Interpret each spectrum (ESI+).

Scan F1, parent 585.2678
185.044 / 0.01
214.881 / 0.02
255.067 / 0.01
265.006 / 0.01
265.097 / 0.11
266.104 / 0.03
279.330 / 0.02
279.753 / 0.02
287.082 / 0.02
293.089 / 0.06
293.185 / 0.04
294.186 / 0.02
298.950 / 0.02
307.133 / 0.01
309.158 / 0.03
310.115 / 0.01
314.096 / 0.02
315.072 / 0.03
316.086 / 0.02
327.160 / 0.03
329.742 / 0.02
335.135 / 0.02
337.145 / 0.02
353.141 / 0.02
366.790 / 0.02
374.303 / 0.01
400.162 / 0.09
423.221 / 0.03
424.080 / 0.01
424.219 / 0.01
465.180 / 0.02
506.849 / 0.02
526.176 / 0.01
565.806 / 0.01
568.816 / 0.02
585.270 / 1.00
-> Best ion formula, uncertain: C31H38N4NaO6+. tR 4.9 min.
Candidates for C31H38N4O6 [M+Na]+, with the chance of each: CCC(C)C(NC(=O)C(Cc1ccccc1)n1c(=O)[nH]c2ccccc2c1=O)C(=O)NCC1CCC(C(=O)O)CC1: 0.30 | CC(C)CC(NC(=O)C(Cc1ccccc1)n1c(=O)[nH]c2ccccc2c1=O)C(=O)NCC1CCC(C(=O)O)CC1: 0.17 | none of these: 0.53
Peak formulas, by exact mass: 266.104: C13H16NO5+ | 310.115: C15H17N3NaO3+ | 585.270: C31H38N4NaO6+ precursor

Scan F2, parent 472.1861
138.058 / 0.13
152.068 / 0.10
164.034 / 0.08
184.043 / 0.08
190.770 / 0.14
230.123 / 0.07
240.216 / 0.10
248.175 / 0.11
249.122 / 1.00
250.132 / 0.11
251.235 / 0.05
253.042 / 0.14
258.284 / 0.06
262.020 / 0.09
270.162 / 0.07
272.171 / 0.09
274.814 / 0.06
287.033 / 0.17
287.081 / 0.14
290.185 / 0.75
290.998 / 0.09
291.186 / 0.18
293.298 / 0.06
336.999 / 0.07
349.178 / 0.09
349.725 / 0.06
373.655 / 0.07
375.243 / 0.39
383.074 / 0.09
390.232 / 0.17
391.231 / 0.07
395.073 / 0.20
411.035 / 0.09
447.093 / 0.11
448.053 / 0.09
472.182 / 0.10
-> Composition C25H27N3NaO5+; not identified further. Another ion of the same compound would help confirm this. tR 4.5 min.

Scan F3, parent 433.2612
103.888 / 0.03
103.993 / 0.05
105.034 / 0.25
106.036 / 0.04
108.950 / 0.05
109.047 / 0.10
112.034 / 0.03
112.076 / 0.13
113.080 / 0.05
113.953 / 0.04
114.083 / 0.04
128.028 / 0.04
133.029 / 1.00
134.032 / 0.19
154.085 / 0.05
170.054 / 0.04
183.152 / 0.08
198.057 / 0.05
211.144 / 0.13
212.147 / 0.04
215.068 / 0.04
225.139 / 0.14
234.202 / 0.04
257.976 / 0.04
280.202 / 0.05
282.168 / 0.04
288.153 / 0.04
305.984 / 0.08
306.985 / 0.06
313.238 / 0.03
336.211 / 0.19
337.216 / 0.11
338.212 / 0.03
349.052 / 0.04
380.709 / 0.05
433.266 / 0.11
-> Likely CC(C)C(NC(=O)C1CCN(C(=O)C2CCCN2)CC1)C(=O)NCc1ccc(F)cc1 (C23H33FN4O3, [M+H]+). This scan alone may not settle the call. tR 4.8 min.
Candidates for C23H33FN4O3 [M+H]+, with the chance of each: CC(C)C(NC(=O)C1CCN(C(=O)C2CCCN2)CC1)C(=O)NCc1ccc(F)cc1: 0.78 | none of these: 0.22
Peak formulas, by exact mass: 112.076: C6H10NO+ | 183.152: C10H19N2O+ | 282.168: C19H21FN+ | 288.153: C16H19FN3O+ | 337.216: C20H30FO3+ (loss of C3H4N4) | 433.266: C23H34FN4O3+ precursor

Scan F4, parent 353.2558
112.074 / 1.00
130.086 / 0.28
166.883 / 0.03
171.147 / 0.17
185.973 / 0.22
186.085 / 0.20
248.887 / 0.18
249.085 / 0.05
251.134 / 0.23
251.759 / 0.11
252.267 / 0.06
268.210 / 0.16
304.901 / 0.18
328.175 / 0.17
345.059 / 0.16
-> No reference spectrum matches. Tentative formulas, best first: C23H33N2O+ 0.08. tR 4.6 min.

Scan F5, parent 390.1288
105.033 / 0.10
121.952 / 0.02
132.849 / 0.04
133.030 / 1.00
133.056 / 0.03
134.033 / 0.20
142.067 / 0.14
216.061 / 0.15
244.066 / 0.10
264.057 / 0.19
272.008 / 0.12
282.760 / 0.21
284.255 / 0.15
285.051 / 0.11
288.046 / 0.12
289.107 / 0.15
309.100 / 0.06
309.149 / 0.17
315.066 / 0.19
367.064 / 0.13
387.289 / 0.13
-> [M+NH4]+ of C19H14F2N2O4; a weak lead is O=C1OC(N2C(=O)CCC2C(=O)Nc2ccc(F)c(F)c2)c2ccccc21 or something close to it. tR 4.5 min.
Candidates for C19H14F2N2O4 [M+NH4]+, with the chance of each: O=C1OC(N2C(=O)CCC2C(=O)Nc2ccc(F)c(F)c2)c2ccccc21: 0.38 | none of these: 0.62
Peak formulas, by exact mass: 216.061: C13H8F2N+ | 264.057: C12H8F2N3O2+ | 285.051: C15H7F2N2O2+

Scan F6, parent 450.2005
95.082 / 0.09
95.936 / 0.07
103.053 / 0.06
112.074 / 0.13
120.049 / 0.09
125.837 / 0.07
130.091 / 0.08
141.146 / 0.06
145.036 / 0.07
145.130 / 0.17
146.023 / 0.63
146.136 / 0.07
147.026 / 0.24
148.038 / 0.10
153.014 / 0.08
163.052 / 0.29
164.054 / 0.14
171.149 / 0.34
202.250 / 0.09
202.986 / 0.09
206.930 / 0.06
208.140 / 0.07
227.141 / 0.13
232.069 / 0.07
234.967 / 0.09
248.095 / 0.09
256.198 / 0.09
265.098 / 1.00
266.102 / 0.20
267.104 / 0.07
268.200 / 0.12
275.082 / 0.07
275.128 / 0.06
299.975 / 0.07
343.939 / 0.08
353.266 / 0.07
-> Likely O=C(O)C1CCC(CNC(=O)C(Cc2ccccc2)n2c(=O)[nH]c3ccccc3c2=O)CC1 (C25H27N3O5, [M+H]+). tR 4.6 min.
Candidates for C25H27N3O5 [M+H]+, with the chance of each: O=C(O)C1CCC(CNC(=O)C(Cc2ccccc2)n2c(=O)[nH]c3ccccc3c2=O)CC1: 0.72 | none of these: 0.28
Peak formulas, by exact mass: 103.053: C8H7+ | 148.038: C8H6NO2+ | 163.052: C8H7N2O2+ | 171.149: C9H19N2O+ | 265.098: C16H13N2O2+ | 275.082: C17H11N2O2+ | 275.128: C16H19O4+

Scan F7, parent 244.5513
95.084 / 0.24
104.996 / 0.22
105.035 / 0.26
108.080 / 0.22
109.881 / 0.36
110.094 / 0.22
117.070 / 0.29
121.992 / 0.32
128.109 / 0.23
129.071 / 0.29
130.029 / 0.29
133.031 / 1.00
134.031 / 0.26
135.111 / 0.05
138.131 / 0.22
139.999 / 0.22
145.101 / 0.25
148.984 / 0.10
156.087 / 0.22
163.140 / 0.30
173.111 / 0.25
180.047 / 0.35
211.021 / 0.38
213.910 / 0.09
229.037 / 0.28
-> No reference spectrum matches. No confident formula. tR 4.5 min.

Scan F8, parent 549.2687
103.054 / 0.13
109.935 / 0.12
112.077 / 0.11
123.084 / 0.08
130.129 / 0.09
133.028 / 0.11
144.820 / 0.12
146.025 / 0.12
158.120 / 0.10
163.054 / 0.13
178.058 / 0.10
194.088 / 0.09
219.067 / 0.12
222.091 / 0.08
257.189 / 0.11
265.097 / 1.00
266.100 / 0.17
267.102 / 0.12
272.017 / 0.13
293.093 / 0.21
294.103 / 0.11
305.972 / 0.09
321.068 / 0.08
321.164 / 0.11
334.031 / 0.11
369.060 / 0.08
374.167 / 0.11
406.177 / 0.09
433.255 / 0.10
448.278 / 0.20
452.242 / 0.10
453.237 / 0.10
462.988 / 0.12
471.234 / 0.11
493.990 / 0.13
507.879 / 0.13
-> Likely CC(C)C(NC(=O)C(Cc1ccccc1)n1c(=O)[nH]c2ccccc2c1=O)C(=O)NCC1CCC(C(=O)O)CC1 (C30H36N4O6, [M+H]+). Class: Carboxylic acids and derivatives. tR 4.8 min.
Candidates for C30H36N4O6 [M+H]+, with the chance of each: CC(C)C(NC(=O)C(Cc1ccccc1)n1c(=O)[nH]c2ccccc2c1=O)C(=O)NCC1CCC(C(=O)O)CC1: 0.72 | none of these: 0.28
Peak formulas, by exact mass: 103.054: C8H7+ | 112.077: C6H10NO+ | 133.028: C8H5O2+ | 163.054: C13H7+ | 222.091: C15H12NO+ | 265.097: C16H13N2O2+ | 293.093: C17H13N2O3+ | 294.103: C20H12N3+ | 452.242: C27H34NO5+ (loss of C3H3N3O) | 453.237: C26H33N2O5+ (loss of C4H4N2O) | 471.234: C29H31N2O4+ (loss of CH6N2O2)

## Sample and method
Acquired on: maXis
Study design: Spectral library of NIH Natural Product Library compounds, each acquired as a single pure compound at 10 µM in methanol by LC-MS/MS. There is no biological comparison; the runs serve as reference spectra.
Preparation in this study: Compounds diluted from 10 mM DMSO stock to 10 µM in methanol; Kinetex C18 column, 7 min water-acetonitrile gradient with 0.1% formic acid; maXis qTOF, positive ESI, data-dependent MS/MS.
Run type: standard
Material: natural product library compound MLS002695239
Method: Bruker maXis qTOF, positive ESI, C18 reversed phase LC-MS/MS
Study: NIH Natural Products Library
Repository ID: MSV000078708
